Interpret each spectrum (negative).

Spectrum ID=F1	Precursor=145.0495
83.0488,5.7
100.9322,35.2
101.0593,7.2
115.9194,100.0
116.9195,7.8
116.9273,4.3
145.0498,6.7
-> Likely inorganic or metal-containing ion. Estimated probability 0.80. The spectrum may be mixed. It comes off at 11.4 min. CE 21.5.

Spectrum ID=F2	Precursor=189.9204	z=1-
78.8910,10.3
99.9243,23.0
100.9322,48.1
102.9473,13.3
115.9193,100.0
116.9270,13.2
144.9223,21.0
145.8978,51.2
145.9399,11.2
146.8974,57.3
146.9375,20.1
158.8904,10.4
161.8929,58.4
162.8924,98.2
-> Likely inorganic or metal-containing ion. Estimated probability 0.80. It comes off at 11.4 min. CE 21.5.

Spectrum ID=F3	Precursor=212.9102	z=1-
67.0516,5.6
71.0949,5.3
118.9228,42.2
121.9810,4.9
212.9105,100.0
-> Likely inorganic or metal-containing ion. Estimated probability 0.65. It comes off at 11.4 min. CE 21.5.

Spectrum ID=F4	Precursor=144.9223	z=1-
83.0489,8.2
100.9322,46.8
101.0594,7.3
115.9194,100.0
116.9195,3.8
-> Likely inorganic or metal-containing ion. Estimated probability 0.80. It comes off at 11.4 min. CE 21.5.

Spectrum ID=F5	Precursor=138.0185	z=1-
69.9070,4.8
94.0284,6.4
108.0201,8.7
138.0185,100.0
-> Likely inorganic or metal-containing ion. This scan alone may not settle the call. Estimated probability 0.78. It comes off at 11.4 min. CE 21.5.

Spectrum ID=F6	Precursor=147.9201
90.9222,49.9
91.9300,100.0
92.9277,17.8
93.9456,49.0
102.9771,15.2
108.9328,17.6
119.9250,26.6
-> Likely inorganic or metal-containing ion. Estimated probability 0.80. It comes off at 11.4 min. CE 21.5.

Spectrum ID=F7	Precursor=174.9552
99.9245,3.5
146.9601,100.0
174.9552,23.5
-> Likely inorganic or metal-containing ion. Estimated probability 0.65. It comes off at 11.4 min. CE 21.5.

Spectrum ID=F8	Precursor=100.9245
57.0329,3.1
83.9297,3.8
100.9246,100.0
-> Likely inorganic or metal-containing ion. This scan alone may not settle the call. Estimated probability 0.78. The spectrum may be mixed. It comes off at 11.4 min. CE 21.5.

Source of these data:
Organism: Solanum lycopersicum
Acquired on: Thermo Q Exactive Plus Orbitrap
Study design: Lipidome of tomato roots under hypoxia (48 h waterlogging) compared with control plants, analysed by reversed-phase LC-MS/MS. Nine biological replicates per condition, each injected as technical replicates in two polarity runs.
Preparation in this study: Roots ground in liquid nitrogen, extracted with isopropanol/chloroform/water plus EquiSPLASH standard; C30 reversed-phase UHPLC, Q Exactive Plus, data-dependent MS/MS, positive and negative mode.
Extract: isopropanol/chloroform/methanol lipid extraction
Method: C30 reversed phase, negative mode
Material: roots
Strain: Moneymaker
Treatment: hypoxia (48 h waterlogging)
Data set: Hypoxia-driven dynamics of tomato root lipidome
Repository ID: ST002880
